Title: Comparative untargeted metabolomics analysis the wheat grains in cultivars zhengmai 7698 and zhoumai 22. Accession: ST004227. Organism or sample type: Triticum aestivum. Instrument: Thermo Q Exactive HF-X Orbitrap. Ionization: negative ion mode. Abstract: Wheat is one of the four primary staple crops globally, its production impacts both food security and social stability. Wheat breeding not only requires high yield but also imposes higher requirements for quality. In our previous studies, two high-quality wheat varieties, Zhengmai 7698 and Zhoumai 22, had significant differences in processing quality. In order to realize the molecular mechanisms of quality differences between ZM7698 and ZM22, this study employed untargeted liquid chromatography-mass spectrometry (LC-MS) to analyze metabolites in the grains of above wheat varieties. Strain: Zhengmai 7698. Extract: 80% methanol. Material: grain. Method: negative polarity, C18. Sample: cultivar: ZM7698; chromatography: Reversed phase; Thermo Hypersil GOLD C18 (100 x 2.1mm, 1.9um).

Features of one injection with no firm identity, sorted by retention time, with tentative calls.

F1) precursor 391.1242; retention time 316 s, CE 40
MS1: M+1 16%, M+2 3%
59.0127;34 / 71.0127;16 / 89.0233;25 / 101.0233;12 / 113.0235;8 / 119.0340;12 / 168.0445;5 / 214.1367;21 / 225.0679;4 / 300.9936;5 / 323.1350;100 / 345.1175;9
Best ion formula, uncertain: C14H24NaO11-. This ion alone may not settle the call.

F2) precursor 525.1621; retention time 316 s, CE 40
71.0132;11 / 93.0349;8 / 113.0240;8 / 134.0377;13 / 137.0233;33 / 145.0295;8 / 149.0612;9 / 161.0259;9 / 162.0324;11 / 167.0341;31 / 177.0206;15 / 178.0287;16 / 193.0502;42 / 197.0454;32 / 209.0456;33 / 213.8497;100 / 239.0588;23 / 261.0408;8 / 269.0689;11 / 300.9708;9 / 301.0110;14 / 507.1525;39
Ion formula C24H29O13-; adduct and structure open. This scan alone may not settle the call. The spectrum may be mixed.

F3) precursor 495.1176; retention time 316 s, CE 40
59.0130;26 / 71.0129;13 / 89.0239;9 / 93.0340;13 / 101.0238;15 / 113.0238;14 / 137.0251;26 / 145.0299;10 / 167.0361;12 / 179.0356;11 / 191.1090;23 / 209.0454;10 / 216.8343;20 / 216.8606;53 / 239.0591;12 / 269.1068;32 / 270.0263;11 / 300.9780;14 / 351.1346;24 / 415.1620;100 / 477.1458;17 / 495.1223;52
No annotation. The spectrum may be mixed.

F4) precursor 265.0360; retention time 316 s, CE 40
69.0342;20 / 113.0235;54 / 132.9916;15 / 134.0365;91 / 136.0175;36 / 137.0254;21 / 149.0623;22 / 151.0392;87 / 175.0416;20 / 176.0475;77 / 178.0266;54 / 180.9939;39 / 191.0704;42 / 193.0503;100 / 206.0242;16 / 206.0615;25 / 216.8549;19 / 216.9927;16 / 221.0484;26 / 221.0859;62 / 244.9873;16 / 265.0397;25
Ion formula C12H9O7-; adduct and structure open. The spectrum may be mixed.

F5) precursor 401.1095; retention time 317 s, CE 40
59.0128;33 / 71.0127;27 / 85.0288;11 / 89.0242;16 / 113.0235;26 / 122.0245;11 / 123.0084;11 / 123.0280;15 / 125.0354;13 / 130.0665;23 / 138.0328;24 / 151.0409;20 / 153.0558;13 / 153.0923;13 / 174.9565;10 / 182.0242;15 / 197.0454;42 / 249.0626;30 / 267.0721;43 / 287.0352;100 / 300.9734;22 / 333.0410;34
Unassigned. The spectrum may be mixed.

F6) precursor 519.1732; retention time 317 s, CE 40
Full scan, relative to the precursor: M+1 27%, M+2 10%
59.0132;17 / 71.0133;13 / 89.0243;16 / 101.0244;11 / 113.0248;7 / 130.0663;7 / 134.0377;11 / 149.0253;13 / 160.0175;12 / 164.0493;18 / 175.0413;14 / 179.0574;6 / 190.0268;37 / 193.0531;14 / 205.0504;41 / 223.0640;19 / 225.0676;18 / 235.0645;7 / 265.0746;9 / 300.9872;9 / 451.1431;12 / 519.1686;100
Best ion formula, uncertain: C22H31O14-. This ion alone may not settle the call.

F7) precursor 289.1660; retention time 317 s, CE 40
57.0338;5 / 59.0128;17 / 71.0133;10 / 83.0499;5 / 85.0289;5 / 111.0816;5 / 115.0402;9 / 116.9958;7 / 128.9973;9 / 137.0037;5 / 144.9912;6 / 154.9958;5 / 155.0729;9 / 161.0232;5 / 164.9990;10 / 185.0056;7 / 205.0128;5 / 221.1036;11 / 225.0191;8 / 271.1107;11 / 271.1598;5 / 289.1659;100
Unknown. The spectrum may be mixed.

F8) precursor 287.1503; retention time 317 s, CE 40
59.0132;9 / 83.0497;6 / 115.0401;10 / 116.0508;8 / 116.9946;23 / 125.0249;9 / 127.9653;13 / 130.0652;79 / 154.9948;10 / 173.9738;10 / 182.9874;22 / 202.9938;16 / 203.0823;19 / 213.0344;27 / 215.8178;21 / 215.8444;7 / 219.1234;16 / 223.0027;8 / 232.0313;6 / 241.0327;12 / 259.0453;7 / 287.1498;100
Unassigned. The spectrum may be mixed.

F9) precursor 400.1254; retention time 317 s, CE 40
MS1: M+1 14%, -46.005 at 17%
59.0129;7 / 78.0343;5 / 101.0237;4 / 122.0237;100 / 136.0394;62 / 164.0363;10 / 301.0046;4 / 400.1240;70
Best ion formula, uncertain: C17H22NO10-. (p = 0.61).
Peak assignments: 59.0129 C2H3O2-; 78.0343 C5H4N-; 101.0237 C4H5O3-; 122.0237 C6H4NO2-; 136.0394 C7H6NO2-; 400.1240 C17H22NO10- (precursor)

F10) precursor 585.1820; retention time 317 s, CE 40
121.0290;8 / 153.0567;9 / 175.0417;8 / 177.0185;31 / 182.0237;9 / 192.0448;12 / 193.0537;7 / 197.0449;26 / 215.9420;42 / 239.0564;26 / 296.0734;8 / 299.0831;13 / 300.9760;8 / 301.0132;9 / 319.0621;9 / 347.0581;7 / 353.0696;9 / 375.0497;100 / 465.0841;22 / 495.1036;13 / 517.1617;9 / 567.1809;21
Ion formula C26H33O15-; adduct and structure open. Much of the strong signal is not assigned to this ion. The spectrum may be mixed.

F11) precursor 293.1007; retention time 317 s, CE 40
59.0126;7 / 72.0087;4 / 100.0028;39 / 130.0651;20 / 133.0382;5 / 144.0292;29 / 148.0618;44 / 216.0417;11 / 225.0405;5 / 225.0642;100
Best ion formula, uncertain: C11H13N6O4-. (p = 0.55) The spectrum may be mixed.
Peak assignments: 59.0126 C2H3O2-; 72.0087 C2H2NO2-; 100.0028 C3H2NO3-; 144.0292 C5H6NO4-; 148.0618 C6H6N5-

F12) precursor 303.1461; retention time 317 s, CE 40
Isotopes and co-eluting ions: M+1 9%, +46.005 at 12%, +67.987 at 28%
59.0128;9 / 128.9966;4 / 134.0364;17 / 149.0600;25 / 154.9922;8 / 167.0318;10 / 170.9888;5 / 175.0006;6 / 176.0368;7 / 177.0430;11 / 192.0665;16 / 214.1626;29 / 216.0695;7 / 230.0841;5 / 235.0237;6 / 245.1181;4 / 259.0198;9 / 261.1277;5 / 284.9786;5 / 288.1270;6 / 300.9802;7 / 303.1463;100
Unassigned.

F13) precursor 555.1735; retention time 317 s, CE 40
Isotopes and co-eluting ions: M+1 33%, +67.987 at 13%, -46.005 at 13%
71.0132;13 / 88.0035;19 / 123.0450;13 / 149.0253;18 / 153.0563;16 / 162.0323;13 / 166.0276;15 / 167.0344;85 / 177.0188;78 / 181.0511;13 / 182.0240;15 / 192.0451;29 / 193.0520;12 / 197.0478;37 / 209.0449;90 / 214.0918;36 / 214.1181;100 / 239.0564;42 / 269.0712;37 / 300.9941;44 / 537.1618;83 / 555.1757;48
Ion formula C25H31O14-; adduct and structure open.

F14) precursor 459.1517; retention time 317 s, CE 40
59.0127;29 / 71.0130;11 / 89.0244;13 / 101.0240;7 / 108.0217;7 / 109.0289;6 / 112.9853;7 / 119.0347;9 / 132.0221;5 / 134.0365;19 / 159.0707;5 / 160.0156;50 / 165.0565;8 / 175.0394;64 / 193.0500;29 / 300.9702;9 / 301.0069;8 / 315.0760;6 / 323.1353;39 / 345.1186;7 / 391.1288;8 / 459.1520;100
Unassigned.

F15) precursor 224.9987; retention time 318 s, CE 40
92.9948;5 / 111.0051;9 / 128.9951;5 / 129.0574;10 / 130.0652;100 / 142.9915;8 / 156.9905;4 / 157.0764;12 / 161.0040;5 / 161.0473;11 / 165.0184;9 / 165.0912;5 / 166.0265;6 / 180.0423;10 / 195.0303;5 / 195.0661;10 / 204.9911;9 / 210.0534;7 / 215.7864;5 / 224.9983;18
Not annotated. The spectrum may be mixed.

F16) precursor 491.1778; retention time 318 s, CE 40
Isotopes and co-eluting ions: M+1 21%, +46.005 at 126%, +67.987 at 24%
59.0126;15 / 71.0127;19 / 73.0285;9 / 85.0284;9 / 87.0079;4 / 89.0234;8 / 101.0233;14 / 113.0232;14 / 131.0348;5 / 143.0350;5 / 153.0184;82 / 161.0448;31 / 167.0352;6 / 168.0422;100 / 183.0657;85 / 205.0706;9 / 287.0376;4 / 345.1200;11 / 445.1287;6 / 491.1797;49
[M-H]- of C21H32O13; a weak lead is COc1cc(OC2OC(CO)C(O)C(O)C2OC2OC(C)C(O)C(O)C2O)cc(OC)c1OC or something close to it. (p = 0.50).
Peak assignments: 59.0126 C2H3O2-; 71.0127 C3H3O2-; 73.0285 C3H5O2-; 85.0284 C4H5O2-; 87.0079 C3H3O3-; 89.0234 C3H5O3-; 101.0233 C4H5O3-; 113.0232 C5H5O3-; 131.0348 C5H7O4-; 153.0184 C7H5O4-; 161.0448 C6H9O5-; 168.0422 C8H8O4-•; 183.0657 C9H11O4-; 205.0706 C8H13O6-; 287.0376 C11H11O9-
Candidates for C21H32O13 [M-H]-, with the chance of each: 10% COc1cc(OC2OC(CO)C(O)C(O)C2OC2OC(C)C(O)C(O)C2O)cc(OC)c1OC; 90% not listed

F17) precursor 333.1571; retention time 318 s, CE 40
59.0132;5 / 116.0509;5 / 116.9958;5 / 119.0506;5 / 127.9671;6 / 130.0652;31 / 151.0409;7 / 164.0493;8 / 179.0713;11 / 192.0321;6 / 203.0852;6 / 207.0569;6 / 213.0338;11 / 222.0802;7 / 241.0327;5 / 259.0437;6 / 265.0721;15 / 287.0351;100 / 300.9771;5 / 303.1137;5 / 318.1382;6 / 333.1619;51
Not annotated. The spectrum may be mixed.

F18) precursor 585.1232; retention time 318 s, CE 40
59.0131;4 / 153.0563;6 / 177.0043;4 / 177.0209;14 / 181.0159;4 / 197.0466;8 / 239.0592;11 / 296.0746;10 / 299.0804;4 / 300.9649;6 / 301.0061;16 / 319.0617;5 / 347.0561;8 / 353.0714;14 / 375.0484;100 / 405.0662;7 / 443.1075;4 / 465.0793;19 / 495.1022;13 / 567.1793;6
Ion formula C26H26NaO14-; adduct and structure open. This ion alone may not settle the call. The spectrum may be mixed.

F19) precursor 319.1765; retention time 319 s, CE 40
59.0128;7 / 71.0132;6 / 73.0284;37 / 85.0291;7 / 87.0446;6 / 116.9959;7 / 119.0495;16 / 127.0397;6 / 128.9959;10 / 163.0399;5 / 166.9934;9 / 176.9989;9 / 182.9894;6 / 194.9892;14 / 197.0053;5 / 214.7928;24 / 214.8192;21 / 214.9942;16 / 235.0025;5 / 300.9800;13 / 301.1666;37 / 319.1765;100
Unknown. The spectrum may be mixed.

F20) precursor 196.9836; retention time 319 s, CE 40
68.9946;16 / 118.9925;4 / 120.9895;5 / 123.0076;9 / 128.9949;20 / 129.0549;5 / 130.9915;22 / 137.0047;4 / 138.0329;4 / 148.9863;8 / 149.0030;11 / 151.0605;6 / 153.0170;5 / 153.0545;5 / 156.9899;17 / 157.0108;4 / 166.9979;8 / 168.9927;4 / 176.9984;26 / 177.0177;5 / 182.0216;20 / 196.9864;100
Unassigned. The spectrum may be mixed.

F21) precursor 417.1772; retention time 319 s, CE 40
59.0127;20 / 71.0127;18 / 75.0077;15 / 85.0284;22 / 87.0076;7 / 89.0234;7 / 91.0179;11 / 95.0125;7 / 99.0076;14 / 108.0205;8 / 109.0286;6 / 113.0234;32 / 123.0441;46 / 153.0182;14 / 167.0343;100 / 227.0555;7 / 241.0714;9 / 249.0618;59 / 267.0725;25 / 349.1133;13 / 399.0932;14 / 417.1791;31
Best ion formula, uncertain: C19H29O10-. This ion alone may not settle the call. (p = 0.78) The spectrum may be mixed.
Peak assignments: 59.0127 C2H3O2-; 71.0127 C3H3O2-; 75.0077 C2H3O3-; 85.0284 C4H5O2-; 87.0076 C3H3O3-; 89.0234 C3H5O3-; 95.0125 C5H3O2-; 99.0076 C4H3O3-; 109.0286 C6H5O2-; 113.0234 C5H5O3-; 123.0441 C7H7O2-; 153.0182 C7H5O4-; 167.0343 C8H7O4-; 227.0555 C10H11O6-

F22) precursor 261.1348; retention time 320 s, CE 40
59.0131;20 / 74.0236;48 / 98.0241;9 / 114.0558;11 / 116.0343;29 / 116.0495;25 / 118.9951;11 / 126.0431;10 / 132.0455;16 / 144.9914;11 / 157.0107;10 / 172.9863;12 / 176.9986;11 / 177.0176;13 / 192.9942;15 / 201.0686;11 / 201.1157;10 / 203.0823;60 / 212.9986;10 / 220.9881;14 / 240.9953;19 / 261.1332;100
Best ion formula, uncertain: C12H21O6-. This ion alone may not settle the call. Much of the strong signal is not assigned to this ion. The spectrum may be mixed.
